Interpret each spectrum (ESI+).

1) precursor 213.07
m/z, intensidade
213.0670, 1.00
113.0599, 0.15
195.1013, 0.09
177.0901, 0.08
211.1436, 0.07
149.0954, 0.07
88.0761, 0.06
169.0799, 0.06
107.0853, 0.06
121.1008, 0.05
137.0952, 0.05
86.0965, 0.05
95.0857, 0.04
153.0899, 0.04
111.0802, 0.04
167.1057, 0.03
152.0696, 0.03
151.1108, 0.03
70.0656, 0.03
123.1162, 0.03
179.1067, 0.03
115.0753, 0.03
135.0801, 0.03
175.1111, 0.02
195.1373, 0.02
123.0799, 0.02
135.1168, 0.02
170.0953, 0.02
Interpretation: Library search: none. No formula scored well. By mass alone: 121.1008 C9H13+, 113.0599 C6H9O2+, 107.0853 C8H11+, 95.0857 C7H11+, 88.0761 C4H10NO+, 86.0965 C5H12N+, 70.0656 C4H8N+. Possible markers: 86.0965 (leucine or isoleucine immonium), 70.0656 (proline immonium). tR 717 s.

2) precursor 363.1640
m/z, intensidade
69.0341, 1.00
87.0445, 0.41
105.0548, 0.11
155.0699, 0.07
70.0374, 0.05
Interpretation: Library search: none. No formula scored well. By mass alone: 105.0548 C4H9O3+, 87.0445 C4H7O2+, 69.0341 C4H5O+. tR 717 s.

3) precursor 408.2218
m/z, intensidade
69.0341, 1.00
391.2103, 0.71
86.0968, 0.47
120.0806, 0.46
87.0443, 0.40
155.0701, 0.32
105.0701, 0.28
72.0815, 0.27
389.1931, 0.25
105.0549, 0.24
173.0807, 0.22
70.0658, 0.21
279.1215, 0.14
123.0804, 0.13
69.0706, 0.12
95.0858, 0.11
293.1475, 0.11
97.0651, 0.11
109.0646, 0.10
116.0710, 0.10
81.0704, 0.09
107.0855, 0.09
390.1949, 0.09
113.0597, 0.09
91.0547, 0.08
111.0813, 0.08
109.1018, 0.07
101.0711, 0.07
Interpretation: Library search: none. No formula scored well. By mass alone: 120.0806 C8H10N+, 116.0710 C5H10NO2+, 111.0813 C7H11O+, 109.1018 C8H13+, 107.0855 C8H11+, 105.0701 C8H9+, 105.0549 C4H9O3+, 101.0711 C4H9N2O+, 97.0651 C6H9O+, 95.0858 C7H11+, 91.0547 C7H7+, 87.0443 C4H7O2+, 86.0968 C5H12N+, 81.0704 C6H9+, 72.0815 C4H10N+, 70.0658 C4H8N+, 69.0706 C5H9+, 69.0341 C4H5O+. Possible markers: 120.0806 (phenylalanine immonium), 86.0968 (leucine or isoleucine immonium), 70.0658 (proline immonium). tR 718 s.

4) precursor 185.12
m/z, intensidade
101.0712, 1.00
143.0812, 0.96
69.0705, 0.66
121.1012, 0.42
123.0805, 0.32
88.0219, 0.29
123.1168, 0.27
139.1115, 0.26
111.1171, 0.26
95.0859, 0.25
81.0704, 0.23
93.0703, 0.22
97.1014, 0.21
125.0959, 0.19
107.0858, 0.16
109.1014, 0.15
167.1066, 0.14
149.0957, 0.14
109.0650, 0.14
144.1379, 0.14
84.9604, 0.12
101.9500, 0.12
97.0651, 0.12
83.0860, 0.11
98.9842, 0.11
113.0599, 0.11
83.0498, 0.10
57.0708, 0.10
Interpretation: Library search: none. No formula scored well. tR 718 s.

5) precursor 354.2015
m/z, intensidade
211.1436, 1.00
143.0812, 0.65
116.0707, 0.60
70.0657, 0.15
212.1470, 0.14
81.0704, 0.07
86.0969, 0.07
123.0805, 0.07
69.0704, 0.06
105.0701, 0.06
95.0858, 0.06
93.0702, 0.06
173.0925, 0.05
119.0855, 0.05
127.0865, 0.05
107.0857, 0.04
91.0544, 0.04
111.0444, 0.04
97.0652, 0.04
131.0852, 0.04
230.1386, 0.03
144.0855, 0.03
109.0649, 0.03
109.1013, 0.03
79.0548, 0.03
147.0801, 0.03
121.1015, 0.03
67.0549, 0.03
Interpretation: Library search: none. No formula scored well. By mass alone: 173.0925 C7H13N2O3+, 143.0812 C6H11N2O2+, 123.0805 C8H11O+, 119.0855 C9H11+, 116.0707 C5H10NO2+, 105.0701 C8H9+, 95.0858 C7H11+, 93.0702 C7H9+, 86.0969 C5H12N+, 81.0704 C6H9+, 70.0657 C4H8N+, 69.0704 C5H9+. tR 719 s.

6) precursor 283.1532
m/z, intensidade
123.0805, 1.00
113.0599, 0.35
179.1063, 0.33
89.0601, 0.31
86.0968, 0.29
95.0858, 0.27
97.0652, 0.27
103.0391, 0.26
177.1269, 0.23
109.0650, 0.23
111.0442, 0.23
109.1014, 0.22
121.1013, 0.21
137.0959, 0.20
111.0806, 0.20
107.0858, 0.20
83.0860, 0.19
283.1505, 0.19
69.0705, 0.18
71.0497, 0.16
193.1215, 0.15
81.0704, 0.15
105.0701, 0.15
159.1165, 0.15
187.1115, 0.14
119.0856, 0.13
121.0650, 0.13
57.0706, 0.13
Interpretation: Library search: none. No formula scored well. By mass alone: 159.1165 C12H15+, 123.0805 C8H11O+, 121.1013 C9H13+, 121.0650 C8H9O+, 119.0856 C9H11+, 113.0599 C6H9O2+, 111.0806 C7H11O+, 111.0442 C6H7O2+, 109.1014 C8H13+, 109.0650 C7H9O+, 107.0858 C8H11+, 105.0701 C8H9+, 103.0391 C4H7O3+, 97.0652 C6H9O+, 95.0858 C7H11+, 89.0601 C4H9O2+, 86.0968 C5H12N+, 83.0860 C6H11+, 81.0704 C6H9+, 71.0497 C4H7O+, 69.0705 C5H9+, 57.0706 C4H9+. Possible markers: 89.0601 (polyethylene glycol unit), 86.0968 (leucine or isoleucine immonium). tR 720 s.

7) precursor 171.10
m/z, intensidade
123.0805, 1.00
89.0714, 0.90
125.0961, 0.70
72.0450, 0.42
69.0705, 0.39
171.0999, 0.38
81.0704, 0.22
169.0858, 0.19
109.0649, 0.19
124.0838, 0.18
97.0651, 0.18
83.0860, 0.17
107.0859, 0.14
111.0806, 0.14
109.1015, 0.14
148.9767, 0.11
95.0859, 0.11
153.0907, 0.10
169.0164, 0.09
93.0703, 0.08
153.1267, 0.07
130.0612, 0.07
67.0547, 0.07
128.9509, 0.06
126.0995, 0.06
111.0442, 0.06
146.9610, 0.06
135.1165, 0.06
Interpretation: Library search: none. No formula scored well. By mass alone: 123.0805 C8H11O+, 111.0806 C7H11O+, 111.0442 C6H7O2+, 109.1015 C8H13+, 109.0649 C7H9O+, 107.0859 C8H11+, 97.0651 C6H9O+, 95.0859 C7H11+, 93.0703 C7H9+. tR 720 s.

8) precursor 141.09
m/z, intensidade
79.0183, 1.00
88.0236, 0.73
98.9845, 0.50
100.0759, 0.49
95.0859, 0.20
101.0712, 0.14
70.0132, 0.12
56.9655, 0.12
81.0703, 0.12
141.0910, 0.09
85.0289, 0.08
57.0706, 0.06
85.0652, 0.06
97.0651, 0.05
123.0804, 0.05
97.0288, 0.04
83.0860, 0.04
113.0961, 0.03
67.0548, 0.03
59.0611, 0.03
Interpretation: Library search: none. No formula scored well. By mass alone: 101.0712 C4H9N2O+, 100.0759 C5H10NO+, 95.0859 C7H11+, 85.0652 C5H9O+, 85.0289 C4H5O2+, 81.0703 C6H9+, 57.0706 C4H9+. tR 720 s.

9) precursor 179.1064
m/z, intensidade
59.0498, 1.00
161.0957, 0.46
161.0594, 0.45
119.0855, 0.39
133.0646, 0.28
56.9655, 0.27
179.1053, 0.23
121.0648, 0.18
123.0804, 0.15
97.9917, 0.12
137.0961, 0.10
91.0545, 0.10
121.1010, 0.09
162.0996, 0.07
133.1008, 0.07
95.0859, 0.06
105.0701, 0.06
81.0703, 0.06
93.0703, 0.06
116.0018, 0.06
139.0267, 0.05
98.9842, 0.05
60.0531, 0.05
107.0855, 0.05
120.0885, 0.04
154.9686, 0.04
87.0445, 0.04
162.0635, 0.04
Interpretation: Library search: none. No formula scored well. By mass alone: 133.1008 C10H13+, 121.1010 C9H13+, 121.0648 C8H9O+, 119.0855 C9H11+, 105.0701 C8H9+, 95.0859 C7H11+, 93.0703 C7H9+, 91.0545 C7H7+, 81.0703 C6H9+, 59.0498 C3H7O+. tR 721 s.

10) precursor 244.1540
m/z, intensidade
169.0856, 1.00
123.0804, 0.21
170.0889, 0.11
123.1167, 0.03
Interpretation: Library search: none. No formula scored well. tR 721 s.

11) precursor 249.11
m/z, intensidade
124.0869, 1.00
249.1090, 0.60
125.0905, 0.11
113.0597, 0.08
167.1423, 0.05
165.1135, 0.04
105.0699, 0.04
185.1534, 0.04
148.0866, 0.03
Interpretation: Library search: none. No formula scored well. By mass alone: 124.0869 C6H10N3+, 113.0597 C6H9O2+. tR 721 s.

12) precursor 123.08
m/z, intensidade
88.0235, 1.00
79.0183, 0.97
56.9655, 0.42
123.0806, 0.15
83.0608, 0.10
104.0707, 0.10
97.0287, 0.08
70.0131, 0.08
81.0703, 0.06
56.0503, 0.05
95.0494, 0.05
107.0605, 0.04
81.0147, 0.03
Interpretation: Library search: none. No formula scored well. By mass alone: 83.0608 C4H7N2+, 81.0703 C6H9+, 79.0183 C5H3O+. tR 723 s.

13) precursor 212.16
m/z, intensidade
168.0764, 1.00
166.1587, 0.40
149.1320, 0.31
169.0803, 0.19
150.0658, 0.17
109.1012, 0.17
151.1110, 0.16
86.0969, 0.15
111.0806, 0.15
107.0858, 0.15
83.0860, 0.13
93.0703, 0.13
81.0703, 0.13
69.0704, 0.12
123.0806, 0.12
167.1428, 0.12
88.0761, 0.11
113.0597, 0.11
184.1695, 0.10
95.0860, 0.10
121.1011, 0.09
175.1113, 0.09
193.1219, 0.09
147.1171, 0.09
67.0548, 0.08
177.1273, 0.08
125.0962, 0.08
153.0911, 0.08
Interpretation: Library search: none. No formula scored well. tR 723 s.

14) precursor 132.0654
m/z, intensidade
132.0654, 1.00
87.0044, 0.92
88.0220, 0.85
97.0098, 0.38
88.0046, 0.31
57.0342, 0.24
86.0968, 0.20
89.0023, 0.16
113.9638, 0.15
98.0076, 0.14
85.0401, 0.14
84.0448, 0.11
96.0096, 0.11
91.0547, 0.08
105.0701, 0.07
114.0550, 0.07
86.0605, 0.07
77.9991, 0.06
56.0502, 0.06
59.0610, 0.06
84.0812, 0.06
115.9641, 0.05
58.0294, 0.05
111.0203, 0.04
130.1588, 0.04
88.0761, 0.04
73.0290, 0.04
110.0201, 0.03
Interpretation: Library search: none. No formula scored well. By mass alone: 114.0550 C5H8NO2+, 86.0605 C4H8NO+, 85.0401 C3H5N2O+, 84.0812 C5H10N+, 84.0448 C4H6NO+, 59.0610 C2H7N2+, 57.0342 C3H5O+, 56.0502 C3H6N+. tR 724 s.

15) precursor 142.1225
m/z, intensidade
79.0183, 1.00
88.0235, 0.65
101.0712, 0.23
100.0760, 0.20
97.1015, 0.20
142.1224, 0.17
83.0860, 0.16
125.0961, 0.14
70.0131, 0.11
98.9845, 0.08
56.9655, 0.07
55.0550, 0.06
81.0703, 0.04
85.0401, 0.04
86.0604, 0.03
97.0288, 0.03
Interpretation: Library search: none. No formula scored well. By mass alone: 100.0760 C5H10NO+, 97.1015 C7H13+, 83.0860 C6H11+, 55.0550 C4H7+. tR 725 s.

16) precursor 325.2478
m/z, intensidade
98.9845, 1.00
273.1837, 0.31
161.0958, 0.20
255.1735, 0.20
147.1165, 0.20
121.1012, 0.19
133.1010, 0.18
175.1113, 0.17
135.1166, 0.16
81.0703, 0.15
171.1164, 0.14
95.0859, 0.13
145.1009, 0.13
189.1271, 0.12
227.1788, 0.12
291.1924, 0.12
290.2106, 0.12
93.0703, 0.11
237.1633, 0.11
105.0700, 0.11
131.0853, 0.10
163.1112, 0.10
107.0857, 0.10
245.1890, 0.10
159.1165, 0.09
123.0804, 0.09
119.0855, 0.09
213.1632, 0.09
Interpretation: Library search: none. No formula scored well. By mass alone: 147.1165 C11H15+, 135.1166 C10H15+, 133.1010 C10H13+, 121.1012 C9H13+, 119.0855 C9H11+, 107.0857 C8H11+, 105.0700 C8H9+, 95.0859 C7H11+, 93.0703 C7H9+, 81.0703 C6H9+. tR 725 s.

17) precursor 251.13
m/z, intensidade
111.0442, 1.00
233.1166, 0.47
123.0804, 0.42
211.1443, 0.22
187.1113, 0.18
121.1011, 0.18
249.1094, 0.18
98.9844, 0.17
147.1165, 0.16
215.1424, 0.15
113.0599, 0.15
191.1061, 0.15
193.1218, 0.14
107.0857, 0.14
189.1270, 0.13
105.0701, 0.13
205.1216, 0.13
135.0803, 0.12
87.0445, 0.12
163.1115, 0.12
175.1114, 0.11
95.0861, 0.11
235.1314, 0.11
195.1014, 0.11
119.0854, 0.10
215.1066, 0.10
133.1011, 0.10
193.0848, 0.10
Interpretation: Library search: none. No formula scored well. By mass alone: 147.1165 C11H15+, 133.1011 C10H13+, 121.1011 C9H13+, 119.0854 C9H11+, 107.0857 C8H11+, 105.0701 C8H9+, 95.0861 C7H11+, 87.0445 C4H7O2+. tR 725 s.

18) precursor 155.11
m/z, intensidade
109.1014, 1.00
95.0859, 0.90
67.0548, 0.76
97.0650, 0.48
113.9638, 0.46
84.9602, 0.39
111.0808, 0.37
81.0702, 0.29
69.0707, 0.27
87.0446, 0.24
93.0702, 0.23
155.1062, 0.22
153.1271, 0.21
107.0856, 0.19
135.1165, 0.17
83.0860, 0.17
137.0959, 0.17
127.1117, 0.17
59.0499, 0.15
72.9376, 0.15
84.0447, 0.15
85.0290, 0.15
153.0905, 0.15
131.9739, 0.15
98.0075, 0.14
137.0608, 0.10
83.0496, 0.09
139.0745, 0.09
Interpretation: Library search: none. No formula scored well. tR 728 s.

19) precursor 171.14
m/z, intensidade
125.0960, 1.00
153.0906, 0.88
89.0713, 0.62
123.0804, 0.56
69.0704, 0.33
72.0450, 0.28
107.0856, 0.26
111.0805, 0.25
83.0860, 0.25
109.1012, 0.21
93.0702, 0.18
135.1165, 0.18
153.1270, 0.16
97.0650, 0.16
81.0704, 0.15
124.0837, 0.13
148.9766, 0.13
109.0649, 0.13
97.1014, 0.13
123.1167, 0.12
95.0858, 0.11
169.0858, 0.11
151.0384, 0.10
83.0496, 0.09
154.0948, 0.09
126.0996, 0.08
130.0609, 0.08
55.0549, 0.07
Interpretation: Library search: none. No formula scored well. By mass alone: 111.0805 C7H11O+, 109.1012 C8H13+, 97.1014 C7H13+, 97.0650 C6H9O+, 95.0858 C7H11+, 83.0860 C6H11+, 83.0496 C5H7O+, 81.0704 C6H9+, 69.0704 C5H9+, 55.0549 C4H7+. tR 728 s.

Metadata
Sample origin: Nostoc punctiforme
MS platform: Q Exactive
Preparation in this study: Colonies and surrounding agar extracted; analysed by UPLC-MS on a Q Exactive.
This injection: medium: BG110 agar (no nitrogen); strain: ATCC 29133 (PCC 73102); genotype: wild type; extract: colony and surrounding agar
Dataset: Nostoc punctiforme ATCC 29133
Repository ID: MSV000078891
